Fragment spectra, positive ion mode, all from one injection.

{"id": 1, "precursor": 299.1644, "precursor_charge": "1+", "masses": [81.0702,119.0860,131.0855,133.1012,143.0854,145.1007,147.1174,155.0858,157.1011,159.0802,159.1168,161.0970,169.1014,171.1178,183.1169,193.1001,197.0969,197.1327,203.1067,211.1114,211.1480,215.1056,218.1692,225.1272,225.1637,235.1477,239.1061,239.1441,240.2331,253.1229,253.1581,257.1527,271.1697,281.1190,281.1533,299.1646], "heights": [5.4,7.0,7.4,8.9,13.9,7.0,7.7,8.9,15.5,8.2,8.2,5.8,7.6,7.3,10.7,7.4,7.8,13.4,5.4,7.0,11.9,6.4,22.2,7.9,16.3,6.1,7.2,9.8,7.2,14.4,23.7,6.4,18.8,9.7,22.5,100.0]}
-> The ion is C19H23O3+. tR 7.2 min.
Annotated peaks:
- 299.1646: C19H23O3+ (precursor)
- 271.1697: C18H23O2+ (loss of CO)
- 253.1229: C17H17O2+ (loss of C2H6O)
- 239.1441: C17H19O+ (loss of C2H4O2)
- 225.1637: C17H21+ (loss of C2H2O3)
- 225.1272: C16H17O+ (loss of C3H6O2)
- 211.1480: C16H19+ (loss of C3H4O3)
- 203.1067: C13H15O2+ (loss of C6H8O)
- 197.1327: C15H17+
- 197.0969: C14H13O+
- 183.1169: C14H15+
- 171.1178: C13H15+
- 169.1014: C13H13+
- 161.0970: C11H13O+
- 159.1168: C12H15+
- 159.0802: C11H11O+
- 157.1011: C12H13+
- 155.0858: C12H11+
- 147.1174: C11H15+
- 145.1007: C11H13+
- 143.0854: C11H11+
- 133.1012: C10H13+
- 131.0855: C10H11+
- 119.0860: C9H11+
- 81.0702: C6H9+

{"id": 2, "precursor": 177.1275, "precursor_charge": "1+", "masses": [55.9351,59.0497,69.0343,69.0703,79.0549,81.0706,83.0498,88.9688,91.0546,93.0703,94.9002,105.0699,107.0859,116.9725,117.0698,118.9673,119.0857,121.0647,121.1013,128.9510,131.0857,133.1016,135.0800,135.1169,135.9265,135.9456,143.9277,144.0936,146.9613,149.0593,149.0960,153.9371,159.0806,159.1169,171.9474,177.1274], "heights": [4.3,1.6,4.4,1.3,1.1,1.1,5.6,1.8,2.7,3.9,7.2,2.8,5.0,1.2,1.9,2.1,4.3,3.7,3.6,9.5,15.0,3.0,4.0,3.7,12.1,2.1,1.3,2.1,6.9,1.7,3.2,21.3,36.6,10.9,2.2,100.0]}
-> C12H17O+; most likely C12H16O as [M+H]+. No structure assigned. tR 7.1 min.

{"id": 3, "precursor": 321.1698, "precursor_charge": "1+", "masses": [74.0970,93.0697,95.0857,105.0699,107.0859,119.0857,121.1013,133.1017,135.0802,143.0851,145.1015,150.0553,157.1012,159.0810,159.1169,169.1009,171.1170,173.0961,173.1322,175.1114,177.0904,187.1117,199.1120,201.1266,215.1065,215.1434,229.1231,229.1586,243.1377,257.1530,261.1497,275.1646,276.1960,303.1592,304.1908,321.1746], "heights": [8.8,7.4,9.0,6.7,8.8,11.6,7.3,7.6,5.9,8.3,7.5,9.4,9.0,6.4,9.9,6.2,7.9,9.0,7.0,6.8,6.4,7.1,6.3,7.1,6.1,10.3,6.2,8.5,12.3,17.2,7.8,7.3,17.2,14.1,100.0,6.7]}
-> The ion is C18H25O5+. Much of the strong signal is not assigned to this ion. tR 7.1 min.

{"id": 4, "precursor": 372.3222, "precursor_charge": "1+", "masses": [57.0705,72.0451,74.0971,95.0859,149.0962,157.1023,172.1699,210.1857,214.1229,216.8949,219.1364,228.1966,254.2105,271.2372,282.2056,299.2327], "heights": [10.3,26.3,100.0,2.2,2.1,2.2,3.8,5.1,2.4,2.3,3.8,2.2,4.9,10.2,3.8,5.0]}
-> Formula candidates: C20H42N3O3+ (score 0.70, explains 59%). If right, neutral C20H41N3O3, [M+H]+. If C20H42N3O3+: fragments: 210.1857 C13H24NO+, 74.0971 C4H12N+, 72.0451 C3H6NO+, 57.0705 C4H9+. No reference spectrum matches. tR 7.1 min.

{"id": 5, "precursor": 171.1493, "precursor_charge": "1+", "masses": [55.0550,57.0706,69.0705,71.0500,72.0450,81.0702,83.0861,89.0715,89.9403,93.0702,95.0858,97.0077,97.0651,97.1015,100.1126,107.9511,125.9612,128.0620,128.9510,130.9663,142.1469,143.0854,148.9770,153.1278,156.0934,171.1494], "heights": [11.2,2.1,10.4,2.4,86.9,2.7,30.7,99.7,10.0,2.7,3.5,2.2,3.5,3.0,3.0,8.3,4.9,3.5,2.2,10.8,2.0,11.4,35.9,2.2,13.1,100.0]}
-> C9H19N2O+; most likely C9H18N2O as [M+H]+. No structure assigned. tR 7.3 min.
Ranked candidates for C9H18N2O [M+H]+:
- 3-Cyclohexyl-1,1-dimethylurea, CN(C)C(=O)NC1CCCCC1 49%
- something else 51%
Annotated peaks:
- 171.1494: C9H19N2O+ (precursor)
- 89.0715: C3H9N2O+ (loss of C6H10)
- 83.0861: C6H11+ (loss of C3H8N2O)
- 72.0450: C3H6NO+ (loss of C6H13N)
- 69.0705: C5H9+
- 55.0550: C4H7+

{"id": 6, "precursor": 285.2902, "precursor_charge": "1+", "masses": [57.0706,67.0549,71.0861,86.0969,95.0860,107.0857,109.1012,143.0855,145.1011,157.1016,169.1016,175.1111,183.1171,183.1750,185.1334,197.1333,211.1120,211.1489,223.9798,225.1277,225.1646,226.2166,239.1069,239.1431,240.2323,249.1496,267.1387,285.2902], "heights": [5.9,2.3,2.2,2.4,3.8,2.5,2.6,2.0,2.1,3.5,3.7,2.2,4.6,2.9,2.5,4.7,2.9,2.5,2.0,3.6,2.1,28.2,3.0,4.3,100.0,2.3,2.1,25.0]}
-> C17H37N2O+; most likely C17H36N2O as [M+H]+. No structure assigned. tR 7.3 min.
Ranked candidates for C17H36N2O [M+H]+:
- N-[3-(Dimethylamino)propyl]dodecanamide, CCCCCCCCCCCC(=O)NCCCN(C)C 17%
- something else 83%
Annotated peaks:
- 285.2902: C17H37N2O+ (precursor)
- 240.2323: C15H30NO+ (loss of C2H7N)
- 226.2166: C14H28NO+ (loss of C3H9N)
- 57.0706: C4H9+

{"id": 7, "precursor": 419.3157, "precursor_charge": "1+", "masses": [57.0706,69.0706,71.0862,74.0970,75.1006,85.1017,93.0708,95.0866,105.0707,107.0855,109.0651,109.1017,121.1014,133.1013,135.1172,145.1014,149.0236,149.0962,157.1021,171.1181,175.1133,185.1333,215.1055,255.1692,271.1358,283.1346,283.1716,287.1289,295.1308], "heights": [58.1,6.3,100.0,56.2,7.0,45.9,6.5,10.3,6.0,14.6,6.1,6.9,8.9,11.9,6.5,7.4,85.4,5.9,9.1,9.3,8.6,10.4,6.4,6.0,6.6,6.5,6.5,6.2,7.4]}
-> Tentatively Maxacalcitol, C=C1C(=CC=C2CCCC3(C)C2CCC3C(C)OCCC(C)(C)O)CC(O)CC1O or a related isomer (C26H42O4, [M+H]+). Class: Benzene and substituted derivatives. This scan alone may not settle the call. tR 7.3 min.
Ranked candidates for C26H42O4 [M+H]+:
- Maxacalcitol, C=C1C(=CC=C2CCCC3(C)C2CCC3C(C)OCCC(C)(C)O)CC(O)CC1O 39%
- Diisononyl phthalate, CC(C)CCCCCCOC(=O)c1ccccc1C(=O)OCCCCCCC(C)C 7%
- Octyl decyl phthalate, CCCCCCCCCCOC(=O)c1ccccc1C(=O)OCCCCCCCC 5%
- something else 49%
Annotated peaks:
- 185.1333: C14H17+
- 175.1133: C12H15O+
- 171.1181: C13H15+
- 157.1021: C12H13+
- 149.0962: C10H13O+
- 149.0236: C8H5O3+
- 145.1014: C11H13+
- 135.1172: C10H15+
- 133.1013: C10H13+
- 121.1014: C9H13+
- 109.1017: C8H13+
- 109.0651: C7H9O+
- 107.0855: C8H11+
- 105.0707: C8H9+
- 95.0866: C7H11+
- 93.0708: C7H9+
- 85.1017: C6H13+
- 71.0862: C5H11+
- 69.0706: C5H9+
- 57.0706: C4H9+

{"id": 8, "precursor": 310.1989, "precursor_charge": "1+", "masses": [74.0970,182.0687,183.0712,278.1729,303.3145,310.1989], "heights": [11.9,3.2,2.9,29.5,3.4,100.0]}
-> C15H29NNaO4+; most likely C15H29NO4 as [M+Na]+. No structure assigned. tR 7.4 min.
Annotated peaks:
- 310.1989: C15H29NNaO4+ (precursor)
- 278.1729: C14H25NNaO3+ (loss of CH4O)
- 74.0970: C4H12N+

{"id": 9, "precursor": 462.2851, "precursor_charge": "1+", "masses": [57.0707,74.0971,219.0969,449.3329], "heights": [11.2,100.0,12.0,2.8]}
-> Ion formula probably C26H40NO6+. tR 7.4 min.
Annotated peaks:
- 57.0707: C4H9+

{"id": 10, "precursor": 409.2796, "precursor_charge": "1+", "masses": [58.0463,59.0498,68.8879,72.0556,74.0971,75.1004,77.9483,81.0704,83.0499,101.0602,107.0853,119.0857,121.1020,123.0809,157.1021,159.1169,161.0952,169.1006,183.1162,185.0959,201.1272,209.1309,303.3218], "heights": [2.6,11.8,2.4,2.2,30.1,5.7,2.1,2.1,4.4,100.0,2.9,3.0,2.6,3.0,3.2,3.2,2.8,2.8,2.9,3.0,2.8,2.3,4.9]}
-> Ion formula probably C20H41O8+. tR 7.2 min.
Annotated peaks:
- 101.0602: C5H9O2+
- 83.0499: C5H7O+
- 59.0498: C3H7O+

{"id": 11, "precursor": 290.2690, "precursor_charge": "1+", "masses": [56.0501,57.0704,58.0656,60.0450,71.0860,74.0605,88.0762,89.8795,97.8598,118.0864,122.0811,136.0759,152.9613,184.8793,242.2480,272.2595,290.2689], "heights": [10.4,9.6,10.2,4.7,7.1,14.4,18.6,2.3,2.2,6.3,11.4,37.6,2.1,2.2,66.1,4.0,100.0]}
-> Tentatively N,N-bis(2-hydroxyethyl)dodecan-1-amine oxide, CCCCCCCCCCCC[N+]([O-])(CCO)CCO or a related isomer (C16H35NO3, [M+H]+). Class: Organonitrogen compounds. tR 7.1 min.
Ranked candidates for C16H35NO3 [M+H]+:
- N,N-bis(2-hydroxyethyl)dodecan-1-amine oxide, CCCCCCCCCCCC[N+]([O-])(CCO)CCO 60%
- something else 40%
Annotated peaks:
- 290.2689: C16H36NO3+ (precursor)
- 272.2595: C16H34NO2+ (loss of H2O)
- 242.2480: C15H32NO+ (loss of CH4O2)
- 122.0811: C4H12NO3+
- 118.0864: C5H12NO2+
- 88.0762: C4H10NO+
- 74.0605: C3H8NO+
- 71.0860: C5H11+
- 60.0450: C2H6NO+
- 58.0656: C3H8N+
- 57.0704: C4H9+
- 56.0501: C3H6N+

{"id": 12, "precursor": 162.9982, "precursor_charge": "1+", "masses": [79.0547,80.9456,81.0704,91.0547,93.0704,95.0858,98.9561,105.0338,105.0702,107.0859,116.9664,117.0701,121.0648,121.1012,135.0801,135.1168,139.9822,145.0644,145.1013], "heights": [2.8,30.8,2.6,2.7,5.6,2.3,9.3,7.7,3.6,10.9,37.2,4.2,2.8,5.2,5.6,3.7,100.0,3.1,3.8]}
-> Likely inorganic or metal-containing ion. This scan alone may not settle the call. tR 7.4 min.

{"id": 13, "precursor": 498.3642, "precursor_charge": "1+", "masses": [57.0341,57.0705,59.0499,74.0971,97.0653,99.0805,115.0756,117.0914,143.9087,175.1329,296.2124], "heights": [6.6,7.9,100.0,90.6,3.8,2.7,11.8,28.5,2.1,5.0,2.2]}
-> Ion formula probably C24H52NO9+. The call may need more than this one scan. tR 7.2 min.
Annotated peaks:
- 175.1329: C9H19O3+
- 117.0914: C6H13O2+
- 115.0756: C6H11O2+
- 59.0499: C3H7O+
- 57.0705: C4H9+
- 57.0341: C3H5O+

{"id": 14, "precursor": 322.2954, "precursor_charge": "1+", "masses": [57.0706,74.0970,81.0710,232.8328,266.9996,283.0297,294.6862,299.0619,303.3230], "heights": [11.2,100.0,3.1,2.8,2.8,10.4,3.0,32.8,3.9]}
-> By mass alone: 74.0970 C4H12N+, 57.0706 C4H9+. Formula: undetermined. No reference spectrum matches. tR 7.2 min.

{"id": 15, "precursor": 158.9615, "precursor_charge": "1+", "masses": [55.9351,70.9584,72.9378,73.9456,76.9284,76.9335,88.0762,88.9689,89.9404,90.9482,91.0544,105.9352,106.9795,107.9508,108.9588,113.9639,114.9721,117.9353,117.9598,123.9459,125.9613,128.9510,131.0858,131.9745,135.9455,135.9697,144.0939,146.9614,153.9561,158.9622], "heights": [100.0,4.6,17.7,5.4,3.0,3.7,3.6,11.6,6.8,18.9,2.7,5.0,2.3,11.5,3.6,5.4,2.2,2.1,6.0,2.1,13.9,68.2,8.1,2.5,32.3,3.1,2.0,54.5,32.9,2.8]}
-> Likely inorganic or metal-containing ion. tR 7.2 min.

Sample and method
Source given for the study: environmental samples
Mass spectrometer: Q Exactive HF
Preparation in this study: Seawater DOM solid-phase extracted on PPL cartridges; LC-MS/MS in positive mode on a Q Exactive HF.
This injection: method: LC-MS/MS positive mode, Q Exactive HF; extract: PPL solid-phase extraction; setting: incubation experiment E1; material: seawater dissolved organic matter
Study: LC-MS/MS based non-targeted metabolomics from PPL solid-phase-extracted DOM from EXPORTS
